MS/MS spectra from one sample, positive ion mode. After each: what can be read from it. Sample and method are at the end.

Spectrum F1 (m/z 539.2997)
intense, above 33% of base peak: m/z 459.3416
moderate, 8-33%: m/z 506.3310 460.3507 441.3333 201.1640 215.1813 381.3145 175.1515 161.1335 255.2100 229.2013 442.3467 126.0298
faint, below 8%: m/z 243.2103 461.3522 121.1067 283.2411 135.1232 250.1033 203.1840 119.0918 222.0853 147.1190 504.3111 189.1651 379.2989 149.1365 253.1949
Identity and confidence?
Ion formula probably C27H48NaO7S+. Likely class: Steroids and steroid derivatives. RT = 326 s.
Fragment ions: m/z 147.1190 C8H19S+; m/z 161.1335 C12H17+; m/z 175.1515 C10H23S+; m/z 201.1640 C15H21+; m/z 203.1840 C12H27S+; m/z 441.3333 C27H46NaO3+ (H2O4S lost); m/z 459.3416 C27H48NaO4+ (SO3 lost)

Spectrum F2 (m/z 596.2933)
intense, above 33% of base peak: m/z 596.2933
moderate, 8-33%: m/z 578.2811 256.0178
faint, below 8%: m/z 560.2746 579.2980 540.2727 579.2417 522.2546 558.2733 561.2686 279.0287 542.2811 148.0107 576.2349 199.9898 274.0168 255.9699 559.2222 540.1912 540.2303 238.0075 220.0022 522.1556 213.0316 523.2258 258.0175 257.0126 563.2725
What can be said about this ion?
Neutral losses: H2O to 578.2811, 2 H2O to 560.2746. RT = 294 s

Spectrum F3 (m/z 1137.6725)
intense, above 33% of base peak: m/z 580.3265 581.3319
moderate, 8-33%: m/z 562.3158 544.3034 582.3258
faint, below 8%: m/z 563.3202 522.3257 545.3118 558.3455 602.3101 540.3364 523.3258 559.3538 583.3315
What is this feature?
Ion formula probably C58H102N2NaO14S2+. Some main peaks are unassigned, so the spectrum may be mixed. RT = 294 s

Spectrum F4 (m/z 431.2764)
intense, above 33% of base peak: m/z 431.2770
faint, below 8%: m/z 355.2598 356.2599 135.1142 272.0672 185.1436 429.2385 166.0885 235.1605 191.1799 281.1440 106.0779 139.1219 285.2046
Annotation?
The ion is C24H40NaO5+. A better scan would help confirm this. RT = 298 s

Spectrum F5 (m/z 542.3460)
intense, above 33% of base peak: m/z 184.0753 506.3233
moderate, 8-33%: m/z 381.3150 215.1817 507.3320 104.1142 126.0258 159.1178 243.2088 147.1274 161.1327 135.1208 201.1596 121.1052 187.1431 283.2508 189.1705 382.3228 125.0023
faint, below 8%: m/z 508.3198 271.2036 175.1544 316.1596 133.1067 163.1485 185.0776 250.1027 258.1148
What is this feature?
Neutral losses: 2 H2O to 506.3233. By mass alone: 163.1485 C12H19+. RT = 332 s

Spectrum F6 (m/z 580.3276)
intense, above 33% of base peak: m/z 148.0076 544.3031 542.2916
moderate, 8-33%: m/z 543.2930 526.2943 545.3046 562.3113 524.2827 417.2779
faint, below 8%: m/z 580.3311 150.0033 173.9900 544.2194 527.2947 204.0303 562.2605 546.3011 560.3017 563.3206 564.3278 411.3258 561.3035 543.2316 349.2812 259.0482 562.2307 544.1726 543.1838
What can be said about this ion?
[M+Na]+ of C29H51NO7S; a weak lead is CC(CCCC(C)C1CCC2C3C(O)CC4CC(O)CCC4(C)C3CC(O)C12C)C(=O)NCCS(=O)(=O)O or something close to it. Likely class: Steroids and steroid derivatives. RT = 302 s.
Fragment ions: m/z 148.0076 C4H6NO3S+; m/z 150.0033 C3H4NO6+; m/z 562.3113 C29H49NNaO6S+ (H2O lost); m/z 580.3311 C29H51NNaO7S+ (precursor)
Possible structures for C29H51NO7S [M+Na]+ (probability): CC(CCCC(C)C1CCC2C3C(O)CC4CC(O)CCC4(C)C3CC(O)C12C)C(=O)NCCS(=O)(=O)O: 10%; CC(CCCC(C)C1CCC2C3C(O)CC4CC(O)CC(O)C4(C)C3CCC12C)C(=O)NCCS(=O)(=O)O: 5%; something else: 85%

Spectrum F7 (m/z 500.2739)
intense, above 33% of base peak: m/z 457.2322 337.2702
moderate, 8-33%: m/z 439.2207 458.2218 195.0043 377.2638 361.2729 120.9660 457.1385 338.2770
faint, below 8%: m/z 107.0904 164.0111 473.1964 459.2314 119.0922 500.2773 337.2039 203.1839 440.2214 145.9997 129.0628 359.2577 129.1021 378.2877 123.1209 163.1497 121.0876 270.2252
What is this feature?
Tentatively the lipid LPE 18:2 (C23H44NO7P, [M+Na]+). RT = 342 s.
Fragment ions: m/z 145.9997 C4H5NO3P+; m/z 361.2729 C21H38NaO3+ (C2H6NO4P lost); m/z 377.2638 C21H38NaO4+ (C2H6NO3P lost); m/z 439.2207 C21H37NaO6P+ (C2H7NO lost); m/z 457.2322 C21H39NaO7P+ (C2H5N lost); m/z 458.2218 C20H38NNaO7P+ (C3H6 lost); m/z 500.2773 C23H44NNaO7P+ (precursor)

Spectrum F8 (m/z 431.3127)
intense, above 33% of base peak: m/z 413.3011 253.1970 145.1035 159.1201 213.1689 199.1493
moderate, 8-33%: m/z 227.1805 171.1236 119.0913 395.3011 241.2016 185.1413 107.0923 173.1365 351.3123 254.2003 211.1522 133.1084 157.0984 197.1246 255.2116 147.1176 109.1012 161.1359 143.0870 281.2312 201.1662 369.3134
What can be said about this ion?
The ion is C27H43O4+. Some main peaks are unassigned, so the spectrum may be mixed. RT = 299 s

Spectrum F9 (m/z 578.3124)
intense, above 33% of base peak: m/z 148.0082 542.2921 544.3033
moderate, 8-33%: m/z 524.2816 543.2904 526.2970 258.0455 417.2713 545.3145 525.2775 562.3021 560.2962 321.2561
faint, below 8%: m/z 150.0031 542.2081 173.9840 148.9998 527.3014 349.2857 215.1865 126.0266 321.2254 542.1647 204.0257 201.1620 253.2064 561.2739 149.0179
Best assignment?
Likely formula C29H49NO7S ([M+Na]+, ion C29H49NNaO7S+). RT = 307 s

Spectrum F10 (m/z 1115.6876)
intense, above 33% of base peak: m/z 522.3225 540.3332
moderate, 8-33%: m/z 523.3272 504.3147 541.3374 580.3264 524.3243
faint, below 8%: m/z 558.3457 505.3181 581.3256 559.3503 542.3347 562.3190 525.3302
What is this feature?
The ion is C58H103N2O14S2+. Some main peaks are unassigned, so the spectrum may be mixed. RT = 289 s

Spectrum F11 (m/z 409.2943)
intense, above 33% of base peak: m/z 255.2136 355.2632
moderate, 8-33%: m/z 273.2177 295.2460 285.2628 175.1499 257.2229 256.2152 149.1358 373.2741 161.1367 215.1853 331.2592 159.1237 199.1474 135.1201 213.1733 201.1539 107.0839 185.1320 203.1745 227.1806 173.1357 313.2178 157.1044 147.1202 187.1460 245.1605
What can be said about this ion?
The ion is C24H41O5+. Some main peaks are unassigned, so the spectrum may be mixed. RT = 294 s

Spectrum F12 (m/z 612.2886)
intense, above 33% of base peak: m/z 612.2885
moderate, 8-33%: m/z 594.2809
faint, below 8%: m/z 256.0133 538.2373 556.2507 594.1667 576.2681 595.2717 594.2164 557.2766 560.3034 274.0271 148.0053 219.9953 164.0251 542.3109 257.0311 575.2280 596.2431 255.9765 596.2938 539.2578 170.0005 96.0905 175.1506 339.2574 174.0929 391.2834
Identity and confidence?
Neutral losses: H2O to 594.2809, 2 H2O to 576.2681. Tentative formulas, best first: C30H47NO10P+ 0.21. RT = 268 s

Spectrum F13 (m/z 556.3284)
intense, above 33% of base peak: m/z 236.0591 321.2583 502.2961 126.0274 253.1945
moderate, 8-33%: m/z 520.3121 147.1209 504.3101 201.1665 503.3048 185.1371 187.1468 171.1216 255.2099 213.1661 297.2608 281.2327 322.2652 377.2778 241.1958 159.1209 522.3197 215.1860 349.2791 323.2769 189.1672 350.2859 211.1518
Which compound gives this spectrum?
Ion formula probably C29H50NO7S+. A better scan would help confirm this. RT = 310 s.
Fragment ions: m/z 147.1209 C8H19S+; m/z 159.1209 C9H19S+; m/z 171.1216 C10H19S+; m/z 185.1371 C11H21S+; m/z 187.1468 C14H19+; m/z 189.1672 C11H25S+; m/z 201.1665 C12H25S+; m/z 211.1518 C13H23S+; m/z 213.1661 C13H25S+; m/z 236.0591 C8H14NO5S+; m/z 253.1945 C19H25+; m/z 255.2099 C19H27+; m/z 297.2608 C19H37S+; m/z 321.2583 C21H37S+; m/z 323.2769 C21H39S+; m/z 502.2961 C29H44NO4S+ (3 H2O lost); m/z 503.3048 C26H47O7S+ (C3H3N lost); m/z 520.3121 C29H46NO5S+ (2 H2O lost)

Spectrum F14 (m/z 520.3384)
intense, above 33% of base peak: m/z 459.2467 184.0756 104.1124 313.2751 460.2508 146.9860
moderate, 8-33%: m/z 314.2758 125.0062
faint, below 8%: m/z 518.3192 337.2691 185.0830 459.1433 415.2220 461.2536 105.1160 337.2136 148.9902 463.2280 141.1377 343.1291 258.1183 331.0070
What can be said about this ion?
The ion is C26H51NO7P+. Some main peaks are unassigned, so the spectrum may be mixed. RT = 352 s

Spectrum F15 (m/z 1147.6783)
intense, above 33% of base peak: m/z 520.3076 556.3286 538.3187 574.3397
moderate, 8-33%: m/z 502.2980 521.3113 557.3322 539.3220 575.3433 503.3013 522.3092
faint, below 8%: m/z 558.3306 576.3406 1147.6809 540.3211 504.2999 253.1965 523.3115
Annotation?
The ion is C58H103N2O16S2+. Some main peaks are unassigned, so the spectrum may be mixed. RT = 262 s

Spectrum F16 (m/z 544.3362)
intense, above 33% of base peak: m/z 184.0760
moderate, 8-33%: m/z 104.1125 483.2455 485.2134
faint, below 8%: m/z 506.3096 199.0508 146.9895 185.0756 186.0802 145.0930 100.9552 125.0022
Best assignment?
Ion formula probably C28H51NO7P+. Likely class: Glycerophospholipids. RT = 350 s.
Fragment ions: m/z 184.0760 C12H10NO+; m/z 199.0508 C9H12O3P+

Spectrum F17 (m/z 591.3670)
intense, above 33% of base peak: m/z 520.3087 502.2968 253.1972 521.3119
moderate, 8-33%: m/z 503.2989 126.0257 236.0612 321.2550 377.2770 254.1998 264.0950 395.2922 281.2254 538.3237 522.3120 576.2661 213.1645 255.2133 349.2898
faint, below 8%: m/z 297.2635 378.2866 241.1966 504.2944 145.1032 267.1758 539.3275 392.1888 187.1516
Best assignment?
[M+NH4]+ of C29H51NO8S; best candidate, uncertain: CC(CCC(O)C(C)C(=O)NCCS(=O)(=O)O)C1CCC2C3C(O)CC4CC(O)CCC4(C)C3CC(O)C12C. Likely class: Steroids and steroid derivatives. RT = 265 s.
Fragment ions: m/z 145.1032 C8H17S+; m/z 187.1516 C11H23S+; m/z 281.2254 C21H29+; m/z 297.2635 C19H37S+; m/z 377.2770 C22H37N2O3+; m/z 378.2866 C19H40NO6+; m/z 502.2968 C29H44NO4S+ (H11NO4 lost); m/z 504.2944 C25H46NO7S+ (C4H9NO lost); m/z 520.3087 C29H46NO5S+ (H9NO3 lost); m/z 538.3237 C29H48NO6S+ (2 H2O + NH3 lost)
Possible structures for C29H51NO8S [M+NH4]+ (probability): CC(CCC(O)C(C)C(=O)NCCS(=O)(=O)O)C1CCC2C3C(O)CC4CC(O)CCC4(C)C3CC(O)C12C: 58%; something else: 42%

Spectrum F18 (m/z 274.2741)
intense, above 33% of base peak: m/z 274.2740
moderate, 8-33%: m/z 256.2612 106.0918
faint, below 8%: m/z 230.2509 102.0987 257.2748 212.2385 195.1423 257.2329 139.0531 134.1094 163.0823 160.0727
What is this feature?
Ion formula probably C16H36NO2+. RT = 284 s.
Fragment ions: m/z 212.2385 C14H30N+ (C2H6O2 lost); m/z 256.2612 C16H34NO+ (H2O lost); m/z 274.2740 C16H36NO2+ (precursor)

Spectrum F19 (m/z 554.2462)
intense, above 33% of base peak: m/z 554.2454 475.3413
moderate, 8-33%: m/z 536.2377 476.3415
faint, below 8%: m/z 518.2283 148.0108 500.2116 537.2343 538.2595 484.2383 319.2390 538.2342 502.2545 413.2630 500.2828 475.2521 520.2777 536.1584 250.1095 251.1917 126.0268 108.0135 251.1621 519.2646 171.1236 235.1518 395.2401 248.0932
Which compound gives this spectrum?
Ion formula probably C29H36N3O8+. A better scan would help confirm this. RT = 260 s

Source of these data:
Source given for the study: animalia
Instrument: maXis
Preparation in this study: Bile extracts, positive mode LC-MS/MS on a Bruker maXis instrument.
Method: positive mode LC-MS/MS, maXis
Material: bile
Dataset: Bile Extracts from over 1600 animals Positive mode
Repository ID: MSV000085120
